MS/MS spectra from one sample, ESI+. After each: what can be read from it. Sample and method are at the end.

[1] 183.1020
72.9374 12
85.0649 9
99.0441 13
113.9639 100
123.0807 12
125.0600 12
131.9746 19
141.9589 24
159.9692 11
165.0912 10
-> Likely formula C10H14O3 ([M+H]+, ion C10H15O3+). Some main peaks are unassigned, so the spectrum may be mixed. tR 1.5 min.

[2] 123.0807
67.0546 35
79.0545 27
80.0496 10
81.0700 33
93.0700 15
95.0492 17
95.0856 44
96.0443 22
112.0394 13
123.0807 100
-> Likely formula C8H10O ([M+H]+, ion C8H11O+). tR 1.5 min.
Assigned peaks: 123.0807 C8H11O+ (precursor); 95.0856 C7H11+ (loss of CO); 95.0492 C6H7O+ (loss of C2H4); 93.0700 C7H9+ (loss of CH2O); 81.0700 C6H9+ (loss of C2H2O); 79.0545 C6H7+ (loss of C2H4O); 67.0546 C5H7+ (loss of C3H4O)

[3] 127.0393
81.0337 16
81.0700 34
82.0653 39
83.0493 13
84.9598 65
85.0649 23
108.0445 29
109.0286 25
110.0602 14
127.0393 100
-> Tentative composition C6H7O3+. A better scan would help confirm this. Some main peaks are unassigned, so the spectrum may be mixed. tR 1.5 min.

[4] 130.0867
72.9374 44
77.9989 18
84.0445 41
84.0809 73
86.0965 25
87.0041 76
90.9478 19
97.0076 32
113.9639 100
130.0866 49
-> Likely formula C6H11NO2 ([M+H]+, ion C6H12NO2+). Some main peaks are unassigned, so the spectrum may be mixed. tR 1.5 min.

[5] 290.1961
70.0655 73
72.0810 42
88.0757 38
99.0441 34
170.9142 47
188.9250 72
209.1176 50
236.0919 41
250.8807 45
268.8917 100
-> Tentative composition C14H28NO5+. A better scan would help confirm this. tR 1.5 min.
Assigned peaks: 209.1176 C12H17O3+ (loss of C2H11NO2); 99.0441 C5H7O2+; 88.0757 C4H10NO+; 72.0810 C4H10N+; 70.0655 C4H8N+

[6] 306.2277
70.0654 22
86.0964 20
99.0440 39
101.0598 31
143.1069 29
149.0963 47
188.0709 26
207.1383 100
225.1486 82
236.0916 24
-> Tentative composition C15H32NO5+. tR 1.5 min.
Assigned peaks: 225.1486 C13H21O3+ (loss of C2H11NO2); 207.1383 C13H19O2+ (loss of C2H13NO3); 149.0963 C10H13O+; 143.1069 C8H15O2+; 101.0598 C5H9O2+; 99.0440 C5H7O2+

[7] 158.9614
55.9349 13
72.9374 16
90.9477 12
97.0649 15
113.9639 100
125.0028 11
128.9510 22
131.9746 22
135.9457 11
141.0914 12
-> Likely inorganic or metal-containing ion. tR 1.6 min.

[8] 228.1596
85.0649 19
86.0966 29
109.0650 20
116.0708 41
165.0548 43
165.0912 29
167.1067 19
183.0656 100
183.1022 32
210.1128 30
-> Tentative composition C12H22NO3+. tR 1.6 min.
Assigned peaks: 183.1022 C10H15O3+ (loss of C2H7N); 167.1067 C10H15O2+ (loss of C2H7NO); 165.0912 C10H13O2+ (loss of C2H9NO); 109.0650 C7H9O+; 85.0649 C5H9O+

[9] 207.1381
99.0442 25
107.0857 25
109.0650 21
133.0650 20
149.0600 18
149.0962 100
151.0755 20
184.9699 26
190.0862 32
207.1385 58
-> Likely formula C13H18O2 ([M+H]+, ion C13H19O2+). tR 1.6 min.
Assigned peaks: 207.1385 C13H19O2+ (precursor); 151.0755 C9H11O2+ (loss of C4H8); 149.0962 C10H13O+ (loss of C3H6O); 149.0600 C9H9O2+ (loss of C4H10); 133.0650 C9H9O+ (loss of C4H10O); 109.0650 C7H9O+ (loss of C6H10O); 107.0857 C8H11+; 99.0442 C5H7O2+

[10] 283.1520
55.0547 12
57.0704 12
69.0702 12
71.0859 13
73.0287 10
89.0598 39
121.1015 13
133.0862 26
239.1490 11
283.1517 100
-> Low-mass fragments fit 133.0862 C6H13O3+, 121.1015 C9H13+, 89.0598 C4H9O2+, 73.0287 C3H5O2+, 71.0859 C5H11+, 69.0702 C5H9+, 57.0704 C4H9+, 55.0547 C4H7+. tR 1.6 min.

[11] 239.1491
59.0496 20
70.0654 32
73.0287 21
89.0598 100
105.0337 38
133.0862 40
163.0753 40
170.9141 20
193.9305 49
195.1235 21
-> Low-mass fragments fit 133.0862 C6H13O3+, 89.0598 C4H9O2+, 70.0654 C4H8N+, 59.0496 C3H7O+. tR 1.6 min.

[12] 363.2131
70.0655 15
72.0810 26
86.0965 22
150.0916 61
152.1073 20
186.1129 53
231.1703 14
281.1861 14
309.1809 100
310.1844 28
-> Tentative composition C16H31N2O7+. A better scan would help confirm this. tR 1.6 min.
Assigned peaks: 309.1809 C16H25N2O4+ (loss of 3 H2O); 281.1861 C15H25N2O3+ (loss of CH6O4); 231.1703 C11H23N2O3+; 186.1129 C9H16NO3+; 152.1073 C9H14NO+; 150.0916 C9H12NO+; 86.0965 C5H12N+; 72.0810 C4H10N+; 70.0655 C4H8N+

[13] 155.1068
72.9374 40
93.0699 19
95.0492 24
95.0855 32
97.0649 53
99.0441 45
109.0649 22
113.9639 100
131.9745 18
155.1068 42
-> Likely formula C9H14O2 ([M+H]+, ion C9H15O2+). tR 1.6 min.
Assigned peaks: 155.1068 C9H15O2+ (precursor); 109.0649 C7H9O+ (loss of C2H6O); 99.0441 C5H7O2+ (loss of C4H8); 97.0649 C6H9O+ (loss of C3H6O); 95.0855 C7H11+ (loss of C2H4O2); 95.0492 C6H7O+ (loss of C3H8O); 93.0699 C7H9+ (loss of C2H6O2)

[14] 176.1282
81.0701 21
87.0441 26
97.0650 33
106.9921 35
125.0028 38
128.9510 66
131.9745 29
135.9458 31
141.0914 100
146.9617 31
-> Likely formula C8H14O3 ([M+NH4]+, ion C8H18NO3+). Some main peaks are unassigned, so the spectrum may be mixed. tR 1.6 min.

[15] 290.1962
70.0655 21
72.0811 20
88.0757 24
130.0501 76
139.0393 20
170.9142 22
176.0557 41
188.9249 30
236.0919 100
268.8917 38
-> Tentative composition C14H28NO5+. A better scan would help confirm this. tR 1.7 min.
Assigned peaks: 176.0557 C6H10NO5+; 139.0393 C7H7O3+; 130.0501 C5H8NO3+; 88.0757 C4H10NO+; 72.0811 C4H10N+; 70.0655 C4H8N+

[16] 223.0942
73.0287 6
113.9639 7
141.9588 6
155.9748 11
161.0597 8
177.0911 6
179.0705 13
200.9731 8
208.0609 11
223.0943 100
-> Tentative composition C10H16NaO4+. tR 1.7 min.

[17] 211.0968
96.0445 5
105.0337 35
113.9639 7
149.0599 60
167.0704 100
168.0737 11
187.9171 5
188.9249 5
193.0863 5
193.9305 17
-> Tentatively 2-(2-Hydroxyethoxy)ethyl benzoate, O=C(OCCOCCO)c1ccccc1 (C11H14O4, [M+H]+). tR 1.7 min.
Possible structures for C11H14O4 [M+H]+ (probability): 54% 2-(2-Hydroxyethoxy)ethyl benzoate, O=C(OCCOCCO)c1ccccc1; 46% none of these
Assigned peaks: 193.0863 C11H13O3+ (loss of H2O); 167.0704 C9H11O3+ (loss of C2H4O); 149.0599 C9H9O2+ (loss of C2H6O2); 105.0337 C7H5O+

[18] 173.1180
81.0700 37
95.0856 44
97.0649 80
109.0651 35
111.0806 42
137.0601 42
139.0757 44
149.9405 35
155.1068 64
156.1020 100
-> Mass differences fit H2O to 155.1068. Low-mass fragments fit 155.1068 C9H15O2+, 111.0806 C7H11O+, 97.0649 C6H9O+, 95.0856 C7H11+, 81.0700 C6H9+. tR 1.7 min.

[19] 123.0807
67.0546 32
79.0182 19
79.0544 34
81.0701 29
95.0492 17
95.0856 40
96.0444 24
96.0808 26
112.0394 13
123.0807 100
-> Likely formula C8H10O ([M+H]+, ion C8H11O+). tR 1.8 min.
Assigned peaks: 123.0807 C8H11O+ (precursor); 95.0856 C7H11+ (loss of CO); 95.0492 C6H7O+ (loss of C2H4); 81.0701 C6H9+ (loss of C2H2O); 79.0544 C6H7+ (loss of C2H4O); 79.0182 C5H3O+ (loss of C3H8); 67.0546 C5H7+ (loss of C3H4O)

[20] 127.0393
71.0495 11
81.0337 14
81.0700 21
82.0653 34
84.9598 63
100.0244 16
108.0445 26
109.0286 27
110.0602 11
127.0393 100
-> Tentative composition C6H7O3+. A better scan would help confirm this. tR 1.8 min.

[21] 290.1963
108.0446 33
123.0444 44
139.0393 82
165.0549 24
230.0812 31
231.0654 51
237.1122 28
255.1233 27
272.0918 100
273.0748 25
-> Tentative composition C14H28NO5+. A better scan would help confirm this. tR 1.9 min.
Assigned peaks: 139.0393 C7H7O3+; 123.0444 C7H7O2+; 108.0446 C6H6NO+

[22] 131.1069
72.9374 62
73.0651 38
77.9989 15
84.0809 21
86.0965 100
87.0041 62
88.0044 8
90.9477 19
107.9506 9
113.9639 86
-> Low-mass fragments fit 86.0965 C5H12N+, 84.0809 C5H10N+, 73.0651 C4H9O+. tR 1.9 min.

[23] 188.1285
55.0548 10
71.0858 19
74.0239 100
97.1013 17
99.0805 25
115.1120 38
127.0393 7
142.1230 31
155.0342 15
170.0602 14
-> Tentatively 2-amino-4-oxononanoic acid, CCCCCC(=O)CC(N)C(=O)O (C9H17NO3, [M+H]+). Class: Carboxylic acids and derivatives. tR 1.9 min.
Possible structures for C9H17NO3 [M+H]+ (probability): 68% 2-amino-4-oxononanoic acid, CCCCCC(=O)CC(N)C(=O)O; 32% none of these
Assigned peaks: 142.1230 C8H16NO+ (loss of CH2O2); 115.1120 C7H15O+ (loss of C2H3NO2); 99.0805 C6H11O+ (loss of C3H7NO2); 97.1013 C7H13+ (loss of C2H5NO3); 74.0239 C2H4NO2+; 71.0858 C5H11+; 55.0548 C4H7+

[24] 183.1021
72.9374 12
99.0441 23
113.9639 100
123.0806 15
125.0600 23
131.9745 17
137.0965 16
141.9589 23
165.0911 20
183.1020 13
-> Likely formula C10H14O3 ([M+H]+, ion C10H15O3+). Some main peaks are unassigned, so the spectrum may be mixed. tR 2.0 min.

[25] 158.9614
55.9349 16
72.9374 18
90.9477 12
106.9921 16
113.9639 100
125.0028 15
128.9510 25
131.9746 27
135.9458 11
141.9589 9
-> Likely inorganic or metal-containing ion. tR 2.0 min.

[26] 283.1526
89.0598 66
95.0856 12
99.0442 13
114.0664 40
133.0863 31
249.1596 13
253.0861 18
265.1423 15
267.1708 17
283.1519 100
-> Mass differences fit H2O to 265.1423. Low-mass fragments fit 133.0863 C6H13O3+, 114.0664 C4H8N3O+, 99.0442 C5H7O2+, 95.0856 C7H11+, 89.0598 C4H9O2+. tR 2.0 min.

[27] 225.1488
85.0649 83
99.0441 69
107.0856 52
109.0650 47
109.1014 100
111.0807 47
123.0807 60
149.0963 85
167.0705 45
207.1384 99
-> Mass differences fit H2O to 207.1384. Low-mass fragments fit 149.0963 C10H13O+, 123.0807 C8H11O+, 111.0807 C7H11O+, 109.1014 C8H13+, 109.0650 C7H9O+, 107.0856 C8H11+, 99.0441 C5H7O2+, 85.0649 C5H9O+. tR 2.1 min.

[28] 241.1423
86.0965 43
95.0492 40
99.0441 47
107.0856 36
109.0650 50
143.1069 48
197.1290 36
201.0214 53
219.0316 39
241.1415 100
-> Low-mass fragments fit 143.1069 C8H15O2+, 109.0650 C7H9O+, 107.0856 C8H11+, 99.0441 C5H7O2+, 95.0492 C6H7O+, 86.0965 C5H12N+. tR 2.1 min.

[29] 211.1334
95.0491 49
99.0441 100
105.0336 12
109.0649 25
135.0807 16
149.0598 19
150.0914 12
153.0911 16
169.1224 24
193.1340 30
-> Likely formula C12H18O3 ([M+H]+, ion C12H19O3+). tR 2.1 min.
Assigned peaks: 169.1224 C10H17O2+ (loss of C2H2O); 153.0911 C9H13O2+ (loss of C3H6O); 149.0598 C9H9O2+ (loss of C3H10O); 135.0807 C9H11O+ (loss of C3H8O2); 109.0649 C7H9O+; 105.0336 C7H5O+; 99.0441 C5H7O2+; 95.0491 C6H7O+

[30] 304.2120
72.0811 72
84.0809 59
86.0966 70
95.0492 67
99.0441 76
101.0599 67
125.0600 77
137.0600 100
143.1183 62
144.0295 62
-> Tentative composition C15H30NO5+. A better scan would help confirm this. tR 2.1 min.
Assigned peaks: 137.0600 C8H9O2+; 125.0600 C7H9O2+; 101.0599 C5H9O2+; 99.0441 C5H7O2+; 95.0492 C6H7O+

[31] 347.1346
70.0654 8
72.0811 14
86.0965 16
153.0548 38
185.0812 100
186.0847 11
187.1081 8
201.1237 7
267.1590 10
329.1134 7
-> Mass differences fit C6H10O5 to 185.0812. Low-mass fragments fit 153.0548 C8H9O3+, 86.0965 C5H12N+, 72.0811 C4H10N+, 70.0654 C4H8N+. tR 2.2 min.

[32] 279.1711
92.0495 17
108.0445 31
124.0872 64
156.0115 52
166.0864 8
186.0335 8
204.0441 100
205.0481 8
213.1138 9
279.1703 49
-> Tentative composition C15H23N2O3+. tR 2.3 min.

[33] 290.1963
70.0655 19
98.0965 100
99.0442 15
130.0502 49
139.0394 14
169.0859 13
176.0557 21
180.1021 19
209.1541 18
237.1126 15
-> Tentative composition C14H28NO5+. tR 2.3 min.
Assigned peaks: 209.1541 C13H21O2+ (loss of CH7NO3); 176.0557 C6H10NO5+; 139.0394 C7H7O3+; 130.0502 C5H8NO3+; 99.0442 C5H7O2+; 98.0965 C6H12N+; 70.0655 C4H8N+

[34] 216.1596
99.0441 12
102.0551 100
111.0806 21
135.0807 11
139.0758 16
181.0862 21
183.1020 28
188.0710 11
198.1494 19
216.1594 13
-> Likely formula C11H21NO3 ([M+H]+, ion C11H22NO3+). tR 2.3 min.
Assigned peaks: 216.1594 C11H22NO3+ (precursor); 198.1494 C11H20NO2+ (loss of H2O); 139.0758 C8H11O2+ (loss of C3H11NO); 135.0807 C9H11O+ (loss of C2H11NO2); 111.0806 C7H11O+; 102.0551 C4H8NO2+; 99.0441 C5H7O2+

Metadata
Organism: Homo sapiens
Acquired on: Q Exactive
Study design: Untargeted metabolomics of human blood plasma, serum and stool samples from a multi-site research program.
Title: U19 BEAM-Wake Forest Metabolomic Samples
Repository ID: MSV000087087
